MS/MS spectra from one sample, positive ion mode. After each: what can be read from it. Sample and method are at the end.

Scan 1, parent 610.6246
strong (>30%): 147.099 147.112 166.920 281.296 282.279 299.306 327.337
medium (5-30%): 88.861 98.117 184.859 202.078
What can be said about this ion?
Reads as inorganic or metal-containing ion. This scan alone may not settle the call. Estimated probability 0.78. RT 21.9 min.

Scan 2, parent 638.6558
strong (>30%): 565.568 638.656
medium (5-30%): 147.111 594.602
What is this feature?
Reads as inorganic or metal-containing ion. Estimated probability 0.80. RT 21.9 min.

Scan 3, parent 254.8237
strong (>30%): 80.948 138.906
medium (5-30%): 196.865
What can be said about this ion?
Reads as inorganic or metal-containing ion. Estimated probability 0.80. RT 21.9 min.

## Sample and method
Instrument: Orbitrap ID-X
Preparation in this study: Reverse phase Acquity HSS T3 column (2.1x150 mm, 1.8 um), ACN/water and IPA/ACN with ammonium formate and formic acid, 23 min gradient; Orbitrap ID-X, positive mode, MSn with ion trap MS3.
Sample metadata: run type: pooled QC; method: reverse phase, positive mode, MS/MS without DDA, Orbitrap ID-X
Project: Komagataella phaffii lipids RP IDX
Tags: yeast, RP, lipids
